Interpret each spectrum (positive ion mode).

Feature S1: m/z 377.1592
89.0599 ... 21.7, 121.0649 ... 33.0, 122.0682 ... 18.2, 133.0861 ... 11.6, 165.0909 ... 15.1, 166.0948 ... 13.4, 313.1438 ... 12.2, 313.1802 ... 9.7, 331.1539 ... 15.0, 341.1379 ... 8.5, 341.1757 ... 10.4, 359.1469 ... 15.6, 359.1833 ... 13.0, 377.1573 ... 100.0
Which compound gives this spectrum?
Neutral losses: 2 H2O to 341.1379, CH2O2 to 331.1539, CH2O2 + H2O to 313.1438. Small ions: 133.0861 C6H13O3+, 121.0649 C8H9O+, 89.0599 C4H9O2+. Observed at 6.6 min.

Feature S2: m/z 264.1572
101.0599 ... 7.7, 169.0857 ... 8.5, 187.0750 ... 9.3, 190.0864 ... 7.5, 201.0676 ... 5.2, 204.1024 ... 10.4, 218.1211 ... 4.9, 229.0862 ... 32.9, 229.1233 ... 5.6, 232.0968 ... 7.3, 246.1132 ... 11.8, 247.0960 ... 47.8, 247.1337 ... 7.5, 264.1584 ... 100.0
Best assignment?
Ion formula C13H23NNaO3+; adduct and structure open. Another ion of the same compound would help confirm this. Observed at 6.5 min.

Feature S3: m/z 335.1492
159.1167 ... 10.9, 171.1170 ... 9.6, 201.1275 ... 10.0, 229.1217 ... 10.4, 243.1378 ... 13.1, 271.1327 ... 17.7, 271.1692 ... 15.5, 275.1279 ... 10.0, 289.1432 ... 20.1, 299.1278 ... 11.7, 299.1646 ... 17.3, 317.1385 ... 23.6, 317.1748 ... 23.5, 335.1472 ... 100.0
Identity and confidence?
Likely formula C18H22O6 ([M+H]+, ion C18H23O6+). (p = 0.74). Observed at 6.4 min.
Peak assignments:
- m/z 335.1472 precursor
- m/z 317.1385 C18H21O5+
- m/z 299.1278 C18H19O4+
- m/z 289.1432 C17H21O4+
- m/z 275.1279 C16H19O4+
- m/z 271.1327 C17H19O3+
- m/z 243.1378 C16H19O2+
- m/z 229.1217 C15H17O2+
- m/z 201.1275 C14H17O+
- m/z 171.1170 C13H15+
- m/z 159.1167 C12H15+

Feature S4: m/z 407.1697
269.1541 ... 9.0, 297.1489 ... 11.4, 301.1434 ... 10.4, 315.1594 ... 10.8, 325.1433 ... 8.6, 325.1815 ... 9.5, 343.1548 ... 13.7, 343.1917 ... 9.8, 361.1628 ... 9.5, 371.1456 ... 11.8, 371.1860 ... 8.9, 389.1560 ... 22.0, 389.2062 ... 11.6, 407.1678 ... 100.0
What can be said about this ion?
Neutral losses: CH2O2 + H2O to 343.1548. Observed at 6.2 min.

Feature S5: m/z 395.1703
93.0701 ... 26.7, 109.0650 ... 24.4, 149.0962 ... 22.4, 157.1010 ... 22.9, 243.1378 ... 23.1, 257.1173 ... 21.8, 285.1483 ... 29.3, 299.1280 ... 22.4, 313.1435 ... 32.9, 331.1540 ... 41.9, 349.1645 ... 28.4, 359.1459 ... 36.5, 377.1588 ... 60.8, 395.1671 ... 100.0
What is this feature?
Neutral losses: H2O to 377.1588, CH2O2 to 349.1645, CH2O2 + H2O to 331.1540. Small ions: 157.1010 C12H13+, 149.0962 C10H13O+, 109.0650 C7H9O+, 93.0701 C7H9+. Observed at 6.3 min.

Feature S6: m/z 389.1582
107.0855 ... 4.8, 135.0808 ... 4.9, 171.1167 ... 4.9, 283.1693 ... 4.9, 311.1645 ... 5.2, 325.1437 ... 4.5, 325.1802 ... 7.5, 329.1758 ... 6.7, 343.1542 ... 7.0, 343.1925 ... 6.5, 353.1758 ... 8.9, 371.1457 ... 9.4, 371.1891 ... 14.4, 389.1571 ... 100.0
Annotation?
Tentative composition C19H26NaO7+. (p = 0.74). Observed at 6.7 min.
Peak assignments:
- m/z 389.1571 precursor
- m/z 371.1457 C19H24NaO6+
- m/z 171.1167 C13H15+
- m/z 135.0808 C9H11O+
- m/z 107.0855 C8H11+

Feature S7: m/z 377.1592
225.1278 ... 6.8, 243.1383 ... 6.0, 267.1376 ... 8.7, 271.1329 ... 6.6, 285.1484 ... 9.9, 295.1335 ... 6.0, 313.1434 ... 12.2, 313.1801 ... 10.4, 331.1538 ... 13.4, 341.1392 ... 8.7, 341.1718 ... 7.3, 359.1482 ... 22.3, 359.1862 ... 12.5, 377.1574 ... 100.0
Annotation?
Neutral losses: H2O to 359.1482, 2 H2O to 341.1392, CH2O2 to 331.1538, CH2O2 + H2O to 313.1434. Observed at 6.4 min.

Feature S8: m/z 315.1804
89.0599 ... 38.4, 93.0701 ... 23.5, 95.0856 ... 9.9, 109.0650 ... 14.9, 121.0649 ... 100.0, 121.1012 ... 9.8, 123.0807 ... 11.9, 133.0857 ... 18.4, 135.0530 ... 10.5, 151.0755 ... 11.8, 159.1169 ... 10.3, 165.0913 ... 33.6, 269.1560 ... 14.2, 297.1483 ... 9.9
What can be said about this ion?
Tentatively 2-[2-[2-[2-(2-phenoxyethoxy)ethoxy]ethoxy]ethoxy]ethanol, OCCOCCOCCOCCOCCOc1ccccc1 or a related isomer (C16H26O6, [M+H]+). (p = 0.51). Observed at 6.5 min.
Possible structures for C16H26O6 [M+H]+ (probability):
- 2-[2-[2-[2-(2-phenoxyethoxy)ethoxy]ethoxy]ethoxy]ethanol, OCCOCCOCCOCCOCCOc1ccccc1: 0.35
- other: 0.65
Peak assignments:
- m/z 165.0913 C10H13O2+
- m/z 159.1169 C12H15+
- m/z 151.0755 C9H11O2+
- m/z 133.0857 C6H13O3+
- m/z 121.1012 C9H13+
- m/z 121.0649 C8H9O+
- m/z 109.0650 C7H9O+
- m/z 95.0856 C7H11+
- m/z 93.0701 C7H9+
- m/z 89.0599 C4H9O2+

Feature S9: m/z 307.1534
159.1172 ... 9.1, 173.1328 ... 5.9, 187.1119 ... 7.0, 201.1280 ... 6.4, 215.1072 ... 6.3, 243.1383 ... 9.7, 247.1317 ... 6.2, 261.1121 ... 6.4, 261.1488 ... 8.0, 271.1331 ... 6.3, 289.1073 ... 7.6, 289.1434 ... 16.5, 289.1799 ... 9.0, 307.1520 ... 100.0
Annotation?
Neutral losses: H2O to 289.1434, CH2O2 to 261.1488, C2H6O to 261.1121, CH2O2 + H2O to 243.1383. Candidate ion formulas, none certain: C17H23O5+ (score 0.86, explains 84%). Top candidate: [M+H]+ of C17H22O5. Assuming C17H23O5+: fragment formulas: 289.1434 C17H21O4+, 271.1331 C17H19O3+, 261.1488 C16H21O3+, 261.1121 C15H17O4+, 243.1383 C16H19O2+, 215.1072 C14H15O2+, 201.1280 C14H17O+, 187.1119 C13H15O+, 173.1328 C13H17+, 159.1172 C12H15+. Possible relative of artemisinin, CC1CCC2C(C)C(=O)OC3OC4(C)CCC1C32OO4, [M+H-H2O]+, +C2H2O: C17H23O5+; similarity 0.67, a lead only. Observed at 6.1 min.

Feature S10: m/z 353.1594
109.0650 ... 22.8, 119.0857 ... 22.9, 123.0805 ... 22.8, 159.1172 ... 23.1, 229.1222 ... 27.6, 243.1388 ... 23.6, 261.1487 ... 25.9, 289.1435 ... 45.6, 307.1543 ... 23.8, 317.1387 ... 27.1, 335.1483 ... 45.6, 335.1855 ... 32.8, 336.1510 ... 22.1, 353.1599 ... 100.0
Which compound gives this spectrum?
Likely formula C18H24O7 ([M+H]+, ion C18H25O7+). (p = 0.86). Observed at 6.6 min.
Peak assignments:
- m/z 353.1599 precursor
- m/z 335.1483 C18H23O6+
- m/z 317.1387 C18H21O5+
- m/z 307.1543 C17H23O5+
- m/z 289.1435 C17H21O4+
- m/z 261.1487 C16H21O3+
- m/z 243.1388 C16H19O2+
- m/z 229.1222 C15H17O2+
- m/z 159.1172 C12H15+
- m/z 119.0857 C9H11+
- m/z 109.0650 C7H9O+

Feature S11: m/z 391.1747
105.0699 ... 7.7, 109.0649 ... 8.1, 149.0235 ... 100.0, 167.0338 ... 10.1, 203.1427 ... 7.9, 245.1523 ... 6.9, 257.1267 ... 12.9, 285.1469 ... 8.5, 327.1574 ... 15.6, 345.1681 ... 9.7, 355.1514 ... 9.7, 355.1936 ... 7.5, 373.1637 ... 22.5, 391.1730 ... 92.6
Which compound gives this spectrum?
Neutral losses: H2O to 373.1637. Small ions: 109.0649 C7H9O+, 105.0699 C8H9+. Observed at 6.3 min.

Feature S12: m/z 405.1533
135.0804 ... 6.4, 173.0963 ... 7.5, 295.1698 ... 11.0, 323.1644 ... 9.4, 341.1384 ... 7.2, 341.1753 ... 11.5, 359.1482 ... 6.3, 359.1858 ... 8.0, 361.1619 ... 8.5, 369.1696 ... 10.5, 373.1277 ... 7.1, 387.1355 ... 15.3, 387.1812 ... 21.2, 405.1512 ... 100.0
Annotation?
Neutral losses: CH4O to 373.1277, CH2O2 to 359.1482, CH2O2 + H2O to 341.1384. Small ions: 135.0804 C9H11O+. Observed at 6.1 min.

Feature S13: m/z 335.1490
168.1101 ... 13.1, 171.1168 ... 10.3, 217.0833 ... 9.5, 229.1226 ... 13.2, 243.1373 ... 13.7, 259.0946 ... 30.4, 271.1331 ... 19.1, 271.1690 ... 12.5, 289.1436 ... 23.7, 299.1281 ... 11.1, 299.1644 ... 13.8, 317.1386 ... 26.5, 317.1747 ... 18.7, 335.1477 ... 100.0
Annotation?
Likely formula C18H22O6 ([M+H]+, ion C18H23O6+). (p = 0.72). Observed at 6.2 min.
Peak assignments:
- m/z 335.1477 precursor
- m/z 317.1386 C18H21O5+
- m/z 299.1281 C18H19O4+
- m/z 289.1436 C17H21O4+
- m/z 271.1331 C17H19O3+
- m/z 243.1373 C16H19O2+
- m/z 229.1226 C15H17O2+
- m/z 171.1168 C13H15+

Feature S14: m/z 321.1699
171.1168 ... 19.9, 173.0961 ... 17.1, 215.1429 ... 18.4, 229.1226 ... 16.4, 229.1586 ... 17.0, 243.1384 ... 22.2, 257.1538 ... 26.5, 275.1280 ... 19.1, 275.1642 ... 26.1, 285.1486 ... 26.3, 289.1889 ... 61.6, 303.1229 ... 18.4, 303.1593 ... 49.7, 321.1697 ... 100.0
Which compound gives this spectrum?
Likely formula C18H24O5 ([M+H]+, ion C18H25O5+). (p = 0.83). Observed at 6.6 min.
Peak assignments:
- m/z 321.1697 precursor
- m/z 303.1593 C18H23O4+
- m/z 285.1486 C18H21O3+
- m/z 275.1642 C17H23O3+
- m/z 275.1280 C16H19O4+
- m/z 257.1538 C17H21O2+
- m/z 243.1384 C16H19O2+
- m/z 229.1586 C16H21O+
- m/z 229.1226 C15H17O2+
- m/z 215.1429 C15H19O+
- m/z 173.0961 C12H13O+
- m/z 171.1168 C13H15+

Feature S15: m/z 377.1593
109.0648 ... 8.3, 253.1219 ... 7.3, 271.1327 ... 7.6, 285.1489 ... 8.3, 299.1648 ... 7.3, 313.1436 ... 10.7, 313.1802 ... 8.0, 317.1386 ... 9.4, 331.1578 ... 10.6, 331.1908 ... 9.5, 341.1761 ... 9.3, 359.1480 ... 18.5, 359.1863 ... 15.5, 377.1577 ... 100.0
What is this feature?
Likely formula C20H24O7 ([M+H]+, ion C20H25O7+). (p = 0.86). Observed at 6.7 min.
Peak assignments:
- m/z 377.1577 precursor
- m/z 317.1386 C18H21O5+
- m/z 313.1436 C19H21O4+
- m/z 299.1648 C19H23O3+
- m/z 285.1489 C18H21O3+
- m/z 271.1327 C17H19O3+
- m/z 253.1219 C17H17O2+
- m/z 109.0648 C7H9O+

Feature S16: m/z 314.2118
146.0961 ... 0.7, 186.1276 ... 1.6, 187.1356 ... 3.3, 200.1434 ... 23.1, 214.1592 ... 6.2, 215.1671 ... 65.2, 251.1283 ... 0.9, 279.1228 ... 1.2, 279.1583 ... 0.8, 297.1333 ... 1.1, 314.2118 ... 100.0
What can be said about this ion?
Ion formula C20H28NO2+; adduct and structure open. A better scan would help confirm this. (p = 0.92). Observed at 6.2 min.
Peak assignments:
- m/z 314.2118 precursor
- m/z 215.1671 C15H21N+•
- m/z 214.1592 C15H20N+
- m/z 200.1434 C14H18N+

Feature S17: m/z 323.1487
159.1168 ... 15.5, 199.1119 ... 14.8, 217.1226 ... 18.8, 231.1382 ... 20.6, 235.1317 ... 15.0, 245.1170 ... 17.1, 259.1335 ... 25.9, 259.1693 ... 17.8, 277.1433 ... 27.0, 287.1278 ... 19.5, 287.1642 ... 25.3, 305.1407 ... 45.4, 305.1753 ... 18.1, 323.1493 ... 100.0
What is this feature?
Likely formula C17H22O6 ([M+H]+, ion C17H23O6+). (p = 0.88). Observed at 6.2 min.
Peak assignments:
- m/z 323.1493 precursor
- m/z 287.1278 C17H19O4+
- m/z 277.1433 C16H21O4+
- m/z 259.1335 C16H19O3+
- m/z 245.1170 C15H17O3+
- m/z 231.1382 C15H19O2+
- m/z 217.1226 C14H17O2+
- m/z 199.1119 C14H15O+
- m/z 159.1168 C12H15+

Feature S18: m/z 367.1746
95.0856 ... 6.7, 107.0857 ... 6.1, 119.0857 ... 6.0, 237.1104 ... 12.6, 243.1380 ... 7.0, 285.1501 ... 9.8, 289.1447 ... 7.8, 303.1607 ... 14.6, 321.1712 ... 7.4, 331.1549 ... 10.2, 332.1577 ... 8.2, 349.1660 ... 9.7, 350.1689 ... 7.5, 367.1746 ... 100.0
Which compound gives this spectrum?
Likely formula C19H26O7 ([M+H]+, ion C19H27O7+). (p = 0.91). Observed at 6.7 min.
Peak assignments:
- m/z 367.1746 precursor
- m/z 349.1660 C19H25O6+
- m/z 331.1549 C19H23O5+
- m/z 243.1380 C16H19O2+
- m/z 119.0857 C9H11+
- m/z 107.0857 C8H11+
- m/z 95.0856 C7H11+

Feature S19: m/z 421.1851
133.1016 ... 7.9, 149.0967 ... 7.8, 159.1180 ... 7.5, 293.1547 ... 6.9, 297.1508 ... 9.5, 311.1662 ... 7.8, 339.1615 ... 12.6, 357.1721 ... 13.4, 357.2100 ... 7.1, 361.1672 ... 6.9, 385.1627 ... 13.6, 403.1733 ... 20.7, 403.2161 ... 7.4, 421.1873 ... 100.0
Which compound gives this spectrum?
Ion formula C22H29O8+; adduct and structure open. A better scan would help confirm this. Observed at 6.6 min.

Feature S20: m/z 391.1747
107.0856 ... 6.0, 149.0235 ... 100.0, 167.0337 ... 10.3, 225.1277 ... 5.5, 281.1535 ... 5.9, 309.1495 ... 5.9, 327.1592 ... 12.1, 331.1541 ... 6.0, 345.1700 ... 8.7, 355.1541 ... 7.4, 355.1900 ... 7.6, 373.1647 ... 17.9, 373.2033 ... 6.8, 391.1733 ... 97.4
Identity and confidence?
Likely formula C21H26O7 ([M+H]+, ion C21H27O7+). (p = 0.81). Observed at 6.7 min.
Peak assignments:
- m/z 391.1733 precursor
- m/z 373.1647 C21H25O6+
- m/z 355.1541 C21H23O5+
- m/z 345.1700 C20H25O5+
- m/z 331.1541 C19H23O5+
- m/z 327.1592 C20H23O4+
- m/z 309.1495 C20H21O3+
- m/z 281.1535 C19H21O2+
- m/z 225.1277 C16H17O+
- m/z 167.0337 C8H7O4+
- m/z 149.0235 C8H5O3+
- m/z 107.0856 C8H11+

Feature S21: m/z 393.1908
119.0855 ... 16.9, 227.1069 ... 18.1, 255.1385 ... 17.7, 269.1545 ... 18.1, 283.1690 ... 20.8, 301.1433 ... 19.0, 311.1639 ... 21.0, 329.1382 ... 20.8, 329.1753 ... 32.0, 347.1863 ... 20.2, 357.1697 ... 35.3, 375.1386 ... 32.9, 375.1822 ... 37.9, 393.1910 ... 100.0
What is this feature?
Likely formula C21H28O7 ([M+H]+, ion C21H29O7+). (p = 0.85). Observed at 6.4 min.
Peak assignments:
- m/z 393.1910 precursor
- m/z 357.1697 C21H25O5+
- m/z 347.1863 C20H27O5+
- m/z 329.1753 C20H25O4+
- m/z 329.1382 C19H21O5+
- m/z 311.1639 C20H23O3+
- m/z 301.1433 C18H21O4+
- m/z 283.1690 C19H23O2+
- m/z 269.1545 C18H21O2+
- m/z 255.1385 C17H19O2+
- m/z 227.1069 C15H15O2+
- m/z 119.0855 C9H11+

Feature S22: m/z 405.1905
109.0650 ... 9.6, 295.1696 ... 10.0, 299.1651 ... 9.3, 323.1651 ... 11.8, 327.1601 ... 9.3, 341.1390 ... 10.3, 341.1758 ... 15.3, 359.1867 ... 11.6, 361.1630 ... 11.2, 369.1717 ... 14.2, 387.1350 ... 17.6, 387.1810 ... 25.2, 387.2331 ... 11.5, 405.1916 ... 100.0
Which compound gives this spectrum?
Likely formula C22H28O7 ([M+H]+, ion C22H29O7+). (p = 0.83). Observed at 6.1 min.
Peak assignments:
- m/z 405.1916 precursor
- m/z 387.1810 C22H27O6+
- m/z 341.1758 C21H25O4+
- m/z 341.1390 C20H21O5+
- m/z 327.1601 C20H23O4+
- m/z 323.1651 C21H23O3+
- m/z 299.1651 C19H23O3+
- m/z 295.1696 C20H23O2+
- m/z 109.0650 C7H9O+

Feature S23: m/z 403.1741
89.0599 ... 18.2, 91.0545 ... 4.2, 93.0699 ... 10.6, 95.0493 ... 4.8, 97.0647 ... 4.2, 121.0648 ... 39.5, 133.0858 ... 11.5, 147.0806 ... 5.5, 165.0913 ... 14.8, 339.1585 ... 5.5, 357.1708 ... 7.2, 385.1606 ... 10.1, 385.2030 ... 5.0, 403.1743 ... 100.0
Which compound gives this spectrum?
Tentative composition C22H27O7+. A better scan would help confirm this. (p = 0.75). Observed at 6.8 min.
Peak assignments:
- m/z 403.1743 precursor
- m/z 357.1708 C21H25O5+
- m/z 339.1585 C21H23O4+
- m/z 165.0913 C10H13O2+
- m/z 147.0806 C10H11O+
- m/z 133.0858 C6H13O3+
- m/z 121.0648 C8H9O+
- m/z 97.0647 C6H9O+
- m/z 95.0493 C6H7O+
- m/z 93.0699 C7H9+
- m/z 91.0545 C7H7+
- m/z 89.0599 C4H9O2+

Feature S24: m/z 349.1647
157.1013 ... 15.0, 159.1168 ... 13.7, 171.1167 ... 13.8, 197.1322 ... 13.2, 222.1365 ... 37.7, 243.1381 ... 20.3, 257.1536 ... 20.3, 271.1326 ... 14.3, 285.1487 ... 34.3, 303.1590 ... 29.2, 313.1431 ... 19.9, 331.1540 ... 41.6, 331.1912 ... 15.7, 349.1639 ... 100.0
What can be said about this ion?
Likely formula C19H24O6 ([M+H]+, ion C19H25O6+). (p = 0.87). Observed at 6.4 min.
Peak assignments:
- m/z 349.1639 precursor
- m/z 331.1540 C19H23O5+
- m/z 313.1431 C19H21O4+
- m/z 303.1590 C18H23O4+
- m/z 285.1487 C18H21O3+
- m/z 271.1326 C17H19O3+
- m/z 257.1536 C17H21O2+
- m/z 243.1381 C16H19O2+
- m/z 197.1322 C15H17+
- m/z 171.1167 C13H15+
- m/z 159.1168 C12H15+
- m/z 157.1013 C12H13+

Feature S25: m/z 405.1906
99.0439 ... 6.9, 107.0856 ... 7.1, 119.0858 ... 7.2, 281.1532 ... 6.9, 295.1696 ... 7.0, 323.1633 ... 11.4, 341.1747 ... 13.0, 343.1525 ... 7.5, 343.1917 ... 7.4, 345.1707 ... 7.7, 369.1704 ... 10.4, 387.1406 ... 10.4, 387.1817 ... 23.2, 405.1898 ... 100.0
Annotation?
Likely formula C22H28O7 ([M+H]+, ion C22H29O7+). (p = 0.71). Observed at 6.7 min.
Peak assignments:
- m/z 405.1898 precursor
- m/z 387.1817 C22H27O6+
- m/z 369.1704 C22H25O5+
- m/z 345.1707 C20H25O5+
- m/z 343.1917 C21H27O4+
- m/z 341.1747 C21H25O4+
- m/z 295.1696 C20H23O2+
- m/z 281.1532 C19H21O2+
- m/z 119.0858 C9H11+
- m/z 107.0856 C8H11+
- m/z 99.0439 C5H7O2+

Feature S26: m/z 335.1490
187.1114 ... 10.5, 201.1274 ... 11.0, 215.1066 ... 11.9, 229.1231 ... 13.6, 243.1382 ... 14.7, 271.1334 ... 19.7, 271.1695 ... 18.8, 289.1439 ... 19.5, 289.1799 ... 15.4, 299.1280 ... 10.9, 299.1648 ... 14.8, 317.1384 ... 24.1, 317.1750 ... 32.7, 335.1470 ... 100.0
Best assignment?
Neutral losses: H2O to 317.1384, 2 H2O to 299.1280, CH2O2 to 289.1439, CH2O2 + H2O to 271.1334. Observed at 6.7 min.

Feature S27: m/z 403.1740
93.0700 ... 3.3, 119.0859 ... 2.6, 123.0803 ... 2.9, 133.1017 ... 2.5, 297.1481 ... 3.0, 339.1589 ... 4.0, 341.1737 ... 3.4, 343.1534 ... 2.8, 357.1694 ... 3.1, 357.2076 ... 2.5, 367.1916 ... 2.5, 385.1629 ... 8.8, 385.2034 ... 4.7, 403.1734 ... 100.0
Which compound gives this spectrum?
Ion formula C22H27O7+; adduct and structure open. A better scan would help confirm this. (p = 0.93). Observed at 6.6 min.
Peak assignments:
- m/z 403.1734 precursor
- m/z 357.1694 C21H25O5+
- m/z 343.1534 C20H23O5+
- m/z 339.1589 C21H23O4+
- m/z 297.1481 C19H21O3+
- m/z 133.1017 C10H13+
- m/z 119.0859 C9H11+
- m/z 93.0700 C7H9+

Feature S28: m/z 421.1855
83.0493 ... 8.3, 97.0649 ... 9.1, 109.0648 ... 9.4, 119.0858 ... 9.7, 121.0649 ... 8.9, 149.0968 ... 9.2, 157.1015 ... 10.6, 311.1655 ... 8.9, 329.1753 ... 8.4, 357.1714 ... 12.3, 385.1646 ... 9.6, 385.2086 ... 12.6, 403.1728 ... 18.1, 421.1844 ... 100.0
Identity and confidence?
Tentative composition C22H29O8+. (p = 0.81). Observed at 6.8 min.
Peak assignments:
- m/z 421.1844 precursor
- m/z 385.1646 C22H25O6+
- m/z 329.1753 C20H25O4+
- m/z 157.1015 C12H13+
- m/z 149.0968 C10H13O+
- m/z 121.0649 C8H9O+
- m/z 119.0858 C9H11+
- m/z 109.0648 C7H9O+
- m/z 97.0649 C6H9O+
- m/z 83.0493 C5H7O+

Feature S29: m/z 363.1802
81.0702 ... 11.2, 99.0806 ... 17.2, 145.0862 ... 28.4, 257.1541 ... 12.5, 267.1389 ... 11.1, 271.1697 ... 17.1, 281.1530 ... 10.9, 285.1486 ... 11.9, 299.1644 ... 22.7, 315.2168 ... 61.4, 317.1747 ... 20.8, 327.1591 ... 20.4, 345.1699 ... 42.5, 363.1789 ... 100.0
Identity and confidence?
Likely formula C20H26O6 ([M+H]+, ion C20H27O6+). (p = 0.84). Observed at 6.9 min.
Peak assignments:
- m/z 363.1789 precursor
- m/z 345.1699 C20H25O5+
- m/z 327.1591 C20H23O4+
- m/z 317.1747 C19H25O4+
- m/z 299.1644 C19H23O3+
- m/z 285.1486 C18H21O3+
- m/z 281.1530 C19H21O2+
- m/z 271.1697 C18H23O2+
- m/z 267.1389 C18H19O2+
- m/z 257.1541 C17H21O2+
- m/z 145.0862 C7H13O3+
- m/z 99.0806 C6H11O+
- m/z 81.0702 C6H9+

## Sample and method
Source given for the study: environmental samples
MS platform: Q Exactive
Time: initial
Extract: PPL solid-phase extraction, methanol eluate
Setting: dark incubation experiment
Material: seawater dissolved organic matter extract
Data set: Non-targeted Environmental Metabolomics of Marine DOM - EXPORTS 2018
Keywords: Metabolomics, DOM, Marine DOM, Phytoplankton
